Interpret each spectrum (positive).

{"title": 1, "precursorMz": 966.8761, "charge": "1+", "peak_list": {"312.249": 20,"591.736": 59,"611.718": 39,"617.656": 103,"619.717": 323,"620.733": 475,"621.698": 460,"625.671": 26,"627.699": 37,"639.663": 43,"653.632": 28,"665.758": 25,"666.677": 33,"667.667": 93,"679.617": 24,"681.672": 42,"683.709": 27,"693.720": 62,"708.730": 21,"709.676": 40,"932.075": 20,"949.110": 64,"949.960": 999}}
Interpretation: Best ion formula, uncertain: C63H114NO5+. The selected precursor is its M+2 isotope peak. Retention 72.7 min.

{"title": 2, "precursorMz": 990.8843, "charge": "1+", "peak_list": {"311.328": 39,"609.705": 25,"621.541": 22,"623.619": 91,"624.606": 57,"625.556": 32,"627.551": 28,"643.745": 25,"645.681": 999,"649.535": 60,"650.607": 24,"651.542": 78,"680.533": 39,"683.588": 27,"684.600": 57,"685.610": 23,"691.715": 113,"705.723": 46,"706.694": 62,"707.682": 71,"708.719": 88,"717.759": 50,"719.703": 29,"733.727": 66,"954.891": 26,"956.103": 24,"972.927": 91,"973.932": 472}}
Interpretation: Best ion formula, uncertain: C65H116NO5+. A better scan would help confirm this. Retention 72.8 min.
Annotated peaks: 624.606 = C43H78NO+

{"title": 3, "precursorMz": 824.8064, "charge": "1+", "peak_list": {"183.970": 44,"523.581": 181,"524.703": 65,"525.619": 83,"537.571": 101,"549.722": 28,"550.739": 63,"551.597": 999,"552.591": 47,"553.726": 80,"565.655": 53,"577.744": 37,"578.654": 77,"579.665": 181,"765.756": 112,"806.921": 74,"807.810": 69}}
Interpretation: Best ion formula, uncertain: C52H106NO5+. A better scan would help confirm this. Retention 72.8 min.

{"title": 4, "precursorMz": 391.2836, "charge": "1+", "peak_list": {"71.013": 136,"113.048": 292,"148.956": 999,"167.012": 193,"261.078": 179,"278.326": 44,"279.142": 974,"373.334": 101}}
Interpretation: Best ion formula, uncertain: C24H39O4+. A better scan would help confirm this. Much of the strong signal is not assigned to this ion. Retention 72.8 min.

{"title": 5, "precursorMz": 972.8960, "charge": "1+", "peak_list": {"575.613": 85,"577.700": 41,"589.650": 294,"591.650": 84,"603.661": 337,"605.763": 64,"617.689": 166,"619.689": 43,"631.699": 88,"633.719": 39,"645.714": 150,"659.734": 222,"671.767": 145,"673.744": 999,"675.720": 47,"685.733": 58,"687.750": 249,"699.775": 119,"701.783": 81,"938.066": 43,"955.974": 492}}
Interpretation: Best ion formula, uncertain: C62H118NO6+. Retention 72.9 min.

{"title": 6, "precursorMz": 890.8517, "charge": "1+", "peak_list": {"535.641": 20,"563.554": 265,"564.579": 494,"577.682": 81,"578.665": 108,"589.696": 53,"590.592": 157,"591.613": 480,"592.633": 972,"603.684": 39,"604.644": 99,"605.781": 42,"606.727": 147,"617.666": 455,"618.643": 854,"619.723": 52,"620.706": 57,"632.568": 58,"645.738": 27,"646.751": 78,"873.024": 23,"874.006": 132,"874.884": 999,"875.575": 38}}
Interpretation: Best ion formula, uncertain: C57H112NO5+. A better scan would help confirm this. Retention 72.9 min.

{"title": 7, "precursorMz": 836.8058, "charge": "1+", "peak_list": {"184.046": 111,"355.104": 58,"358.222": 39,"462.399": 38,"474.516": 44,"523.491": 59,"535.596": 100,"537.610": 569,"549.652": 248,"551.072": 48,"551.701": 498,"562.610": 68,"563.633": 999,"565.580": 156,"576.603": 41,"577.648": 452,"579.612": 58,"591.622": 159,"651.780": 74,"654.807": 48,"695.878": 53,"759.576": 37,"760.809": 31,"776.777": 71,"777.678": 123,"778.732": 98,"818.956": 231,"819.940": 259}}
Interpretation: Best ion formula, uncertain: C53H106NO5+. A better scan would help confirm this. Retention 72.9 min.

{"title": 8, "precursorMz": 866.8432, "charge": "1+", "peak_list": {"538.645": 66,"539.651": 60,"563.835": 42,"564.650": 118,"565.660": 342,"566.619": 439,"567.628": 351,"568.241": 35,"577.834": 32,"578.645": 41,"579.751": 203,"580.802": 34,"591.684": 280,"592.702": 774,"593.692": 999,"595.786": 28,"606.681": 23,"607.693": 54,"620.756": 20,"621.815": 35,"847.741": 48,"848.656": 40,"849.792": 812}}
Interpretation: Best ion formula, uncertain: C55H110NO5+. The selected precursor is its M+2 isotope peak. Retention 73.0 min.

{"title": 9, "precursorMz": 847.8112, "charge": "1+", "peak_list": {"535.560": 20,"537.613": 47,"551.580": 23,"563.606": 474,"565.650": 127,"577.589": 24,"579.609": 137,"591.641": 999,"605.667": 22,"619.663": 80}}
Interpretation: Best ion formula, uncertain: C55H107O5+. A better scan would help confirm this. Retention 73.0 min.
Annotated peaks: 579.609 = C39H79O2+ | 591.641 = C41H83O+

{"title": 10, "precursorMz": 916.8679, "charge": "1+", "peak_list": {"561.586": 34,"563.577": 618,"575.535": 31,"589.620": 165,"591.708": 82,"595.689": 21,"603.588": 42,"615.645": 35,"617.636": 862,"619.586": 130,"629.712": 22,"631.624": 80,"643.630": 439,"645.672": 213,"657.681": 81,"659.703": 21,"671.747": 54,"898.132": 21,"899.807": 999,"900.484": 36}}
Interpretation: Best ion formula, uncertain: C59H114NO5+. A better scan would help confirm this. Retention 73.0 min.

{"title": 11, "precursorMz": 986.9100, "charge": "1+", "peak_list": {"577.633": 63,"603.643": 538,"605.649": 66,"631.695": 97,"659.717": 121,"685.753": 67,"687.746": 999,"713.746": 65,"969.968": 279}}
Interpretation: Best ion formula, uncertain: C63H120NO6+. Retention 73.0 min.

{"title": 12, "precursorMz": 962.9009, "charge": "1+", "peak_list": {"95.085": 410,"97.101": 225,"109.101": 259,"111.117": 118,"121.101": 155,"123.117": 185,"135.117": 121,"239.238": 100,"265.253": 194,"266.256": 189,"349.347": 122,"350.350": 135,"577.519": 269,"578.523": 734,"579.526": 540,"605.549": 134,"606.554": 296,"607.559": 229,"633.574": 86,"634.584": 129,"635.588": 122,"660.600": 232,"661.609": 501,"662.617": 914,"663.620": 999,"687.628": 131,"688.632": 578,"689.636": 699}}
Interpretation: Best ion formula, uncertain: C61H118NO6+. The selected precursor is its M+2 isotope peak. Retention 73.0 min.

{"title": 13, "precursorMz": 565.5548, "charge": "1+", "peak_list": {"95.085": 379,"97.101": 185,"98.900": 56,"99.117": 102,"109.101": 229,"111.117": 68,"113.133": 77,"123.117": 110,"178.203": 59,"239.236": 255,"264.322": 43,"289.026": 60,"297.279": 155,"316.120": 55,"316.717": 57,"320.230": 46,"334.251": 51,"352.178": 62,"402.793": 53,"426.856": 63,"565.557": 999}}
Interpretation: Low-mass fragments fit 123.117 C9H15+, 113.133 C8H17+, 111.117 C8H15+, 109.101 C8H13+, 99.117 C7H15+, 97.101 C7H13+, 95.085 C7H11+. Retention 73.1 min.

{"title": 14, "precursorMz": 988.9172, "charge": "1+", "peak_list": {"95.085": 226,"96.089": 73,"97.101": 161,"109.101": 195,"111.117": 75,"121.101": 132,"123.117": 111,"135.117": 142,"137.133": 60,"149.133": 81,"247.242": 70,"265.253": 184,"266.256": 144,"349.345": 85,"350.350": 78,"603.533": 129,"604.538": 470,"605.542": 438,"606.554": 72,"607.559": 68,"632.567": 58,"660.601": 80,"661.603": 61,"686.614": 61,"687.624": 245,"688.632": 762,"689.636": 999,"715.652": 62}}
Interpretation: Best ion formula, uncertain: C63H120NO6+. The selected precursor is its M+2 isotope peak. Retention 73.1 min.

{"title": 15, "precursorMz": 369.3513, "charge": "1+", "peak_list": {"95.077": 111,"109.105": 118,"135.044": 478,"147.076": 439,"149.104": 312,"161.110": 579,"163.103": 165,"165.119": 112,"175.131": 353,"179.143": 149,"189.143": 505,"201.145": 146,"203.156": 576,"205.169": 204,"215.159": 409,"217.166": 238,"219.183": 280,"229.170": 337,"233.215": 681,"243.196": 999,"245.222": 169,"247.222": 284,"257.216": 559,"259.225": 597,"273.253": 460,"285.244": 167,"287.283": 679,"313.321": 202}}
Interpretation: The ion is C27H45+. A better scan would help confirm this. Much of the strong signal is not assigned to this ion. Retention 73.1 min.

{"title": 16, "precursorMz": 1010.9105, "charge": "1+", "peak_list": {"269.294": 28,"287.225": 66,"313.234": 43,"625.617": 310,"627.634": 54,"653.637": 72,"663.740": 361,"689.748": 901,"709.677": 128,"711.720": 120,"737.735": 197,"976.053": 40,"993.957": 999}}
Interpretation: Best ion formula, uncertain: C65H120NO6+. Retention 73.1 min.

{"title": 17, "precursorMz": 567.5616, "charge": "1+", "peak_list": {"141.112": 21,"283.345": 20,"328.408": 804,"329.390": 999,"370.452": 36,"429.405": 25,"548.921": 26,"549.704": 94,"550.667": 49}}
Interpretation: Best ion formula, uncertain: C39H71N2+. A better scan would help confirm this. Retention 73.2 min.

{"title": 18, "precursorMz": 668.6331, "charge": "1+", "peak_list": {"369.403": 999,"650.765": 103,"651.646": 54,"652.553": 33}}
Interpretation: Best ion formula, uncertain: C45H82NO2+. A better scan would help confirm this. Much of the strong signal is not assigned to this ion. Retention 73.2 min.

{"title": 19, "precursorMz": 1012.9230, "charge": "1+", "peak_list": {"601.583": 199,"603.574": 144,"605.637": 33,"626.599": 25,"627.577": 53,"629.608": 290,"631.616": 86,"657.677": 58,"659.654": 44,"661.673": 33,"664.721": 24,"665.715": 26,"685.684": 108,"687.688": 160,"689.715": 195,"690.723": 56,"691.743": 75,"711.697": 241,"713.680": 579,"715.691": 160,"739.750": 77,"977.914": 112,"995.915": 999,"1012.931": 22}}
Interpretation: The ion is C65H122NO6+. A better scan would help confirm this. Retention 73.2 min.

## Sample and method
Organism or sample type: Homo sapiens
Mass spectrometer: LTQ Orbitrap Velos
Study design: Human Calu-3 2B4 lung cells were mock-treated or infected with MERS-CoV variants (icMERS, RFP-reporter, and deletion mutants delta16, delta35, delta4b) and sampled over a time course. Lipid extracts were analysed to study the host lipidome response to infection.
Material: Calu-3 2B4 cells
Treatment: MERS-CoV expressing RFP infection
Method: lipidomics, positive mode
Time: 3 hours
Project: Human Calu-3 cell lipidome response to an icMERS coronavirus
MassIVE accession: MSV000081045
